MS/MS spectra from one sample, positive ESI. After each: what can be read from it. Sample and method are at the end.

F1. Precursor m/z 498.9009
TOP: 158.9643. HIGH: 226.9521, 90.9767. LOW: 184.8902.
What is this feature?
Probably not a sample metabolite as such: salt cluster ion, C7H3O10F6Na6+. Eluted at 12.1 min.

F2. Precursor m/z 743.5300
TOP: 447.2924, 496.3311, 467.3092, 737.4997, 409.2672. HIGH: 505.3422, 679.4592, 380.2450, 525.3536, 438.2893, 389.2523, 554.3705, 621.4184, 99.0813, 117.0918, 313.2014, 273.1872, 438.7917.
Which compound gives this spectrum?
Small ions: 117.0918 C6H13O2+. Formula: undetermined. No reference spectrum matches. Eluted at 10.7 min.

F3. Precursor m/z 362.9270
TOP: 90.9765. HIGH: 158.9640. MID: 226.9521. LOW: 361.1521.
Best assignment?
Reads as inorganic or metal-containing ion. Eluted at 11.9 min.

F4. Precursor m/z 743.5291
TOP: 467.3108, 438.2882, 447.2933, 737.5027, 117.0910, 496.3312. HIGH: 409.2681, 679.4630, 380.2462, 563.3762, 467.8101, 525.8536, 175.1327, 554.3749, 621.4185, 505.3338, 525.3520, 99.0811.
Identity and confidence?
Small ions: 117.0910 C6H13O2+, 99.0811 C6H11O+. Formula: undetermined. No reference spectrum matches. Eluted at 10.9 min.

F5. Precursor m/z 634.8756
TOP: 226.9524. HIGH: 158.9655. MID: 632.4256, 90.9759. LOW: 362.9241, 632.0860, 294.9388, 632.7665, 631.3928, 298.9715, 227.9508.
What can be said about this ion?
Reads as inorganic or metal-containing ion. Eluted at 12.0 min.

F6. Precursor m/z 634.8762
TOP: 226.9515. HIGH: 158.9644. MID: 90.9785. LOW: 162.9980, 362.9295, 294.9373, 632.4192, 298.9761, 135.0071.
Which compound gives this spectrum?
Reads as inorganic or metal-containing ion. Eluted at 11.5 min.

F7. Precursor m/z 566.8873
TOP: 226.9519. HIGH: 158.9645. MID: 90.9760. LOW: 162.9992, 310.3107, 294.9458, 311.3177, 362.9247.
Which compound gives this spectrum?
Reads as inorganic or metal-containing ion. Eluted at 11.6 min.

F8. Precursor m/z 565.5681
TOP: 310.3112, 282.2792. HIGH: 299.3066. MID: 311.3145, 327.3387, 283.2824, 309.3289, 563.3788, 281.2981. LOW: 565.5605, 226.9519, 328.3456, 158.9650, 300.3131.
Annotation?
Likely N-[2-(hexadecanoylamino)ethyl]octadecanamide, CCCCCCCCCCCCCCCCCC(=O)NCCNC(=O)CCCCCCCCCCCCCCC or a close isomer (C36H72N2O2, [M+H]+). Eluted at 10.3 min.
Peaks:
- 327.3387: C20H43N2O+
- 310.3112: C20H40NO+
- 299.3066: C18H39N2O+
- 282.2792: C18H36NO+
Possible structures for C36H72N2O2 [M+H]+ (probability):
- N-[2-(hexadecanoylamino)ethyl]octadecanamide, CCCCCCCCCCCCCCCCCC(=O)NCCNC(=O)CCCCCCCCCCCCCCC (0.73)
- none of these (0.27)

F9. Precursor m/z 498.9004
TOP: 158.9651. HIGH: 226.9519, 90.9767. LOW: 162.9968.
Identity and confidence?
Reads as inorganic or metal-containing ion. Eluted at 11.6 min.

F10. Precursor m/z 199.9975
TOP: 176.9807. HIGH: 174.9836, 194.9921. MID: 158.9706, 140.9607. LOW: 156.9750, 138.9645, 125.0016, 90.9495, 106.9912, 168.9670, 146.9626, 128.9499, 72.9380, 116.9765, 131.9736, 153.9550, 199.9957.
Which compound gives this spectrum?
Reads as inorganic or metal-containing ion. Eluted at 12.5 min.

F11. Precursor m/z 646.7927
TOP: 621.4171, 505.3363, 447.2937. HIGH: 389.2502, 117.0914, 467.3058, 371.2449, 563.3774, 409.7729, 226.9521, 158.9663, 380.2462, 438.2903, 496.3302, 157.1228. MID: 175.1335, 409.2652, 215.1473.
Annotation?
Small ions: 157.1228 C9H17O2+, 117.0914 C6H13O2+. Formula: undetermined. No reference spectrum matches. Eluted at 11.3 min.

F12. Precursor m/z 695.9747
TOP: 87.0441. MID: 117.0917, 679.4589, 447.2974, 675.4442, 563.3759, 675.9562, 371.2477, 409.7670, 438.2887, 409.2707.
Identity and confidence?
Small ions: 117.0917 C6H13O2+, 87.0441 C4H7O2+. Formula: undetermined. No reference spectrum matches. Eluted at 9.7 min.

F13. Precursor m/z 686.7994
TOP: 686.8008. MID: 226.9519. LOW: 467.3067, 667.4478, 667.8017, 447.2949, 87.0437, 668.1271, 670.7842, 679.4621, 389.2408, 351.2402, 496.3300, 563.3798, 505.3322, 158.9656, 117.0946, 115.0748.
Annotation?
Reads as inorganic or metal-containing ion. A better scan would help confirm this. Eluted at 11.7 min.

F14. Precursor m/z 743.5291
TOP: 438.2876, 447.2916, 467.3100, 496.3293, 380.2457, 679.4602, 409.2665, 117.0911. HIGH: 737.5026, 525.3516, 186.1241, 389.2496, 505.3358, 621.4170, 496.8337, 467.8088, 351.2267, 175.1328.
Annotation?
Small ions: 117.0911 C6H13O2+. Formula: undetermined. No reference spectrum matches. Eluted at 10.9 min.

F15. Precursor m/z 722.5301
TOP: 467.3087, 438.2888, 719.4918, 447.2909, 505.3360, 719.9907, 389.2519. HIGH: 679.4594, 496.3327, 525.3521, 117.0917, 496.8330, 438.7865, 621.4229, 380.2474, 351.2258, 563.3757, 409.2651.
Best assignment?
Small ions: 117.0917 C6H13O2+. Formula: undetermined. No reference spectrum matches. Eluted at 10.2 min.

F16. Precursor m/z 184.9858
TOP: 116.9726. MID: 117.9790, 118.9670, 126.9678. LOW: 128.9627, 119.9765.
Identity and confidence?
Reads as inorganic or metal-containing ion. Eluted at 11.9 min.

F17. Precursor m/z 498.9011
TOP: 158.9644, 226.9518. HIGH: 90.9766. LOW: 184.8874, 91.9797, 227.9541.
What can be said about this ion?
Probably not a sample metabolite as such: salt cluster ion, C7H3O10F6Na6+. Eluted at 12.2 min.

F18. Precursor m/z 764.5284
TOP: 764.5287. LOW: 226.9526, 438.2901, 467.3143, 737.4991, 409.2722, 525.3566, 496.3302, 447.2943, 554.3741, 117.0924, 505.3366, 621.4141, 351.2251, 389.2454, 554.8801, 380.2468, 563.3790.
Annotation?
Formula: undetermined. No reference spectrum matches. Eluted at 11.4 min.

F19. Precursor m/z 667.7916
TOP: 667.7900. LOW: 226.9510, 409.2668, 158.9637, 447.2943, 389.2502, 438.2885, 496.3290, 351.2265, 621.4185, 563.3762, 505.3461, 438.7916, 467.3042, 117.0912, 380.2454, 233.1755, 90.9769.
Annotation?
Reads as inorganic or metal-containing ion. A better scan would help confirm this. Eluted at 11.6 min.

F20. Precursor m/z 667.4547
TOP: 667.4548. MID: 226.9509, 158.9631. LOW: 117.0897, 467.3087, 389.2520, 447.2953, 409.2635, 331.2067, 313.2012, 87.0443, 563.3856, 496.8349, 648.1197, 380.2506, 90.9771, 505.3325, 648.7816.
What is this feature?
Small ions: 87.0443 C4H7O2+. Formula: undetermined. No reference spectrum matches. Eluted at 11.4 min.

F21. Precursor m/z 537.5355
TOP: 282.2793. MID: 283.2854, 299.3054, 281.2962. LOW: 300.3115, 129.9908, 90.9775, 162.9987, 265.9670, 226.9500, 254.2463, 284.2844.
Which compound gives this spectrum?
[M+H]+ of C34H68N2O2; a weak lead is N-[2-(hexadecanoylamino)ethyl]hexadecanamide, CCCCCCCCCCCCCCCC(=O)NCCNC(=O)CCCCCCCCCCCCCCC or something close to it. A better scan would help confirm this. Eluted at 11.6 min.
Peaks:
- 299.3054: C18H39N2O+
- 282.2793: C18H36NO+
- 281.2962: C18H37N2+
Possible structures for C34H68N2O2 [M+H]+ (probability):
- N-[2-(hexadecanoylamino)ethyl]hexadecanamide, CCCCCCCCCCCCCCCC(=O)NCCNC(=O)CCCCCCCCCCCCCCC (0.56)
- none of these (0.44)

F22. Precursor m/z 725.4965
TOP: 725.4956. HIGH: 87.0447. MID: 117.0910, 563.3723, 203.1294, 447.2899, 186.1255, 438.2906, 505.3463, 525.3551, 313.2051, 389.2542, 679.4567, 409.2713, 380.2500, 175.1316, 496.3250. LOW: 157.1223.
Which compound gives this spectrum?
Small ions: 157.1223 C9H17O2+, 117.0910 C6H13O2+, 87.0447 C4H7O2+. Formula: undetermined. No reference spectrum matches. Eluted at 9.8 min.

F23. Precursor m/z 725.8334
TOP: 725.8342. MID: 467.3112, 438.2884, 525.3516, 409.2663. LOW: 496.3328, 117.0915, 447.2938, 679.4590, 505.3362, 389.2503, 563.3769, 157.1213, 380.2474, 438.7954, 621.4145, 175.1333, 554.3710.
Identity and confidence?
Small ions: 117.0915 C6H13O2+. Formula: undetermined. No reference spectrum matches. Eluted at 10.2 min.

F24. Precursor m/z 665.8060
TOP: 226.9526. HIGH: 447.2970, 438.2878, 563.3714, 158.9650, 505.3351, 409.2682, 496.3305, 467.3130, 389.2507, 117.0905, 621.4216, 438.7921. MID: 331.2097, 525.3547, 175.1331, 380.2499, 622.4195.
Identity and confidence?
Reads as inorganic or metal-containing ion. A better scan would help confirm this. Eluted at 11.6 min.

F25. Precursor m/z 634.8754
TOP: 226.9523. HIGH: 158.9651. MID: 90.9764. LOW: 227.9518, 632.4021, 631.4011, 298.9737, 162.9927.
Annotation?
Reads as inorganic or metal-containing ion. Eluted at 11.4 min.

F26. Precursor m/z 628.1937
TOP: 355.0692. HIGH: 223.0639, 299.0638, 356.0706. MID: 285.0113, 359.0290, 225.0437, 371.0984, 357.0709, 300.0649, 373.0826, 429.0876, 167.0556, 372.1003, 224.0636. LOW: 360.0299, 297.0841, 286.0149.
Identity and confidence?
Reads as siloxane background ion. Eluted at 9.2 min.

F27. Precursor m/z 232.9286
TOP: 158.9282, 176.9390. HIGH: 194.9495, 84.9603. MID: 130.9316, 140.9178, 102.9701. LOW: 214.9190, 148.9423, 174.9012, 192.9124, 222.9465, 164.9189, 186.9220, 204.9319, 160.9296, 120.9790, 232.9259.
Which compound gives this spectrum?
Reads as inorganic or metal-containing ion. Eluted at 12.3 min.

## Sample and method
Organism: Mus musculus
MS platform: maXis
Preparation in this study: C18 reversed-phase UHPLC, Bruker maXis Impact QTOF, positive polarity LC-MS/MS.
Method: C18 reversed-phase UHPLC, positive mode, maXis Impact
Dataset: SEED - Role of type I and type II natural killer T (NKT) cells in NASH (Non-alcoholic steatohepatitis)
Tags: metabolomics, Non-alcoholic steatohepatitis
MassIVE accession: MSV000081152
